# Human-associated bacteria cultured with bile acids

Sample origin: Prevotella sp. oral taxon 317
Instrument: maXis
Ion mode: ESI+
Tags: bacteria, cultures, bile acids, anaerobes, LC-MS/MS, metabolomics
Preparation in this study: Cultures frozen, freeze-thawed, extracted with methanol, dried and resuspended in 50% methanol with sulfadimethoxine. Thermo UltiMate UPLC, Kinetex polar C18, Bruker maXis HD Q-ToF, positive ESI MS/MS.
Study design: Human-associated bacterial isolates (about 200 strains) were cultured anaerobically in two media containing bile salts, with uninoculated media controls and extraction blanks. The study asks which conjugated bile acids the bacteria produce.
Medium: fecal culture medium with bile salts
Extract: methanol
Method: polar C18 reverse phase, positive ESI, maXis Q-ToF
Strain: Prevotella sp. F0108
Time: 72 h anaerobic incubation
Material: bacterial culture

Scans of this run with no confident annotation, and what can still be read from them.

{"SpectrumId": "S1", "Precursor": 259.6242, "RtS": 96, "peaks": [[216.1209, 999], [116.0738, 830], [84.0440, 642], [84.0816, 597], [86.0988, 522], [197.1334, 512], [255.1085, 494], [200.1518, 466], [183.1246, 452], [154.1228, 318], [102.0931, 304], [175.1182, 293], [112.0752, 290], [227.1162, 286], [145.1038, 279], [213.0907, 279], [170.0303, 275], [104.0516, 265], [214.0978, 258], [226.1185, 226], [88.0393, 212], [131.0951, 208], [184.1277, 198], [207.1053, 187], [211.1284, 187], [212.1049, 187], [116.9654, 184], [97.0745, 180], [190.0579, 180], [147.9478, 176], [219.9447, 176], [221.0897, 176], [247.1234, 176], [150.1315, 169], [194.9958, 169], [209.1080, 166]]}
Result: Unassigned.

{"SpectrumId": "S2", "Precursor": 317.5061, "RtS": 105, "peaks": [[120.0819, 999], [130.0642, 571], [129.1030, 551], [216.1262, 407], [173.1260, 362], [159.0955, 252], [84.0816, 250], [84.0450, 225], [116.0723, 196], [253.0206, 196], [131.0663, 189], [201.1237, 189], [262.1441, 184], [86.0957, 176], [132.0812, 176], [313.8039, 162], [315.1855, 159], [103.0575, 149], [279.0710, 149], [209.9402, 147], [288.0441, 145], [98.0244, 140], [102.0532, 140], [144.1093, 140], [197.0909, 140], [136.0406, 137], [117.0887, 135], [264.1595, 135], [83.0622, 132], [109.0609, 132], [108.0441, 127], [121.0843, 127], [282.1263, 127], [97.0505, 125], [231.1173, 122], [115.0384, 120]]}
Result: Low-mass fragments fit 116.0723 C5H10NO2+, 98.0244 C4H4NO2+, 84.0816 C5H10N+, 84.0450 C4H6NO+.

{"SpectrumId": "S3", "Precursor": 378.1699, "RtS": 127, "peaks": [[183.1146, 999, "C9H15N2O2+"], [201.1261, 919], [156.1039, 516, "C8H14NO2+"], [84.0444, 365, "C4H6NO+"], [102.0556, 365, "C4H8NO2+"], [138.0937, 211], [169.0599, 175], [203.1305, 163], [133.0311, 159], [200.0370, 144], [87.0271, 133, "C4H7S+"], [130.0389, 133], [350.1210, 133], [233.1315, 130, "C13H17N2O2+"], [194.0962, 128, "C6H16N3O2S+"], [135.0320, 125, "C7H5NO2+•"], [91.0571, 123], [158.0910, 123], [169.0042, 123], [110.0711, 121, "C5H8N3+"], [112.0883, 121, "C5H10N3+"], [172.0620, 118, "C7H10NO4+"], [224.1496, 118], [143.1176, 116], [299.8331, 116], [369.2113, 116], [104.0506, 111, "C7H6N+"], [161.0066, 111, "C9H5OS+"], [184.0533, 107], [235.1015, 107, "C10H19O4S+"], [224.0852, 104], [371.0931, 104], [130.0563, 102], [156.0760, 102], [243.1180, 102, "C11H19N2O2S+"], [349.1426, 102]]}
Result: Ion formula probably C15H28N3O6S+. Estimated probability 0.61.
Possible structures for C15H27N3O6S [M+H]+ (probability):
Glu-Val-Met, CSCCC(NC(=O)C(NC(=O)C(N)CCC(=O)O)C(C)C)C(=O)O: 0.15
Val-Glu-Met, CSCCC(NC(=O)C(CCC(=O)O)NC(=O)C(N)C(C)C)C(=O)O: 0.06
not listed: 0.79

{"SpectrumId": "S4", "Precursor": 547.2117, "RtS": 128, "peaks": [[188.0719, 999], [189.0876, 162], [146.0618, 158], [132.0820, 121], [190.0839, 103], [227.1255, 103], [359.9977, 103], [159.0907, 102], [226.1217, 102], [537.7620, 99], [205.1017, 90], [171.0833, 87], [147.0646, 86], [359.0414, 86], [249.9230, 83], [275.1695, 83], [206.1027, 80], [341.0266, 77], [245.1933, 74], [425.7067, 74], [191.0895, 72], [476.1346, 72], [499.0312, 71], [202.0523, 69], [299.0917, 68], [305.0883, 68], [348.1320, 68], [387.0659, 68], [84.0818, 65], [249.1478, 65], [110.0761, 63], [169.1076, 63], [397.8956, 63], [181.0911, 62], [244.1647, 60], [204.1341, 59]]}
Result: Low-mass fragments fit 132.0820 C9H10N+, 84.0818 C5H10N+.

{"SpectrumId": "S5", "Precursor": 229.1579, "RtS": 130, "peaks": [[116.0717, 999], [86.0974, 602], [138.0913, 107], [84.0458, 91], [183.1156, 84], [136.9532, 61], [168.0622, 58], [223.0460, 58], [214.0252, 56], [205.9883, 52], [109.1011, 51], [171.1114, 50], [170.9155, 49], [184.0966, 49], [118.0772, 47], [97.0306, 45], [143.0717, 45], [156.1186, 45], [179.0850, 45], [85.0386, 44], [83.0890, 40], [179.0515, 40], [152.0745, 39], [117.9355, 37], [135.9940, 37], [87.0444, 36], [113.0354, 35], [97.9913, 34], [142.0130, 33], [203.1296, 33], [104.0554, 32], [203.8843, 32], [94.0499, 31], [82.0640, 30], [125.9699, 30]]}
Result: Low-mass fragments fit 109.1011 C8H13+, 84.0458 C4H6NO+.

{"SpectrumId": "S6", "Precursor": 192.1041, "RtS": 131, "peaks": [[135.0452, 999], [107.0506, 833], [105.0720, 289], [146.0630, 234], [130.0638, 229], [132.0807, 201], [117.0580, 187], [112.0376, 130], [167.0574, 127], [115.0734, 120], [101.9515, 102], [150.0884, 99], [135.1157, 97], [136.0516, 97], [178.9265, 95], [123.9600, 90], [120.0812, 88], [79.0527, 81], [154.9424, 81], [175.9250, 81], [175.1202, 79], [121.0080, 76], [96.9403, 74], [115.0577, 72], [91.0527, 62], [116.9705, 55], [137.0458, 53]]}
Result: Mass differences fit C2H6O to 146.0630. Low-mass fragments fit 120.0812 C8H10N+, 107.0506 C7H7O+.

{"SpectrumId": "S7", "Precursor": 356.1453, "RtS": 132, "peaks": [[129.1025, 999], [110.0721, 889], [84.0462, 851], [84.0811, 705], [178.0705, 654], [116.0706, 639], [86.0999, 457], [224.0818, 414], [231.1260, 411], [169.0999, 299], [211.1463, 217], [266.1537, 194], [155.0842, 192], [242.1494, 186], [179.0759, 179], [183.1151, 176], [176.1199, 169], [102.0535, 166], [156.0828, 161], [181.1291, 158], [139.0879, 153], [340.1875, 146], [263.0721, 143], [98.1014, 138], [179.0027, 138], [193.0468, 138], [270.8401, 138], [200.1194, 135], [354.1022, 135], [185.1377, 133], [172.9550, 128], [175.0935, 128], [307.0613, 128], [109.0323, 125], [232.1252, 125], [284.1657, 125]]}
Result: Low-mass fragments fit 156.0828 C11H10N+, 139.0879 C7H11N2O+, 116.0706 C5H10NO2+, 84.0811 C5H10N+.

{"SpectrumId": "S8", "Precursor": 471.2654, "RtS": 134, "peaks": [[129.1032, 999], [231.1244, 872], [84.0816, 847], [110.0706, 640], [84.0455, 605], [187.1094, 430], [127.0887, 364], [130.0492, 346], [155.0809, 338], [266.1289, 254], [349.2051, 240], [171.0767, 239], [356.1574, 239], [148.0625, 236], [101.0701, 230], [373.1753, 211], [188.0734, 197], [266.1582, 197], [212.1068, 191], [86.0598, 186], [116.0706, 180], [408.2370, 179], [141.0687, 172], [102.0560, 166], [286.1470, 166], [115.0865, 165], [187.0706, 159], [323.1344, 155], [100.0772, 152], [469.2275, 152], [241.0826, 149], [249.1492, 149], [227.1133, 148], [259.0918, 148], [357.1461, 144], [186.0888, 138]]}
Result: Low-mass fragments fit 116.0706 C5H10NO2+, 115.0865 C5H11N2O+, 102.0560 C4H8NO2+, 100.0772 C5H10NO+, 86.0598 C4H8NO+, 84.0816 C5H10N+, 84.0455 C4H6NO+.
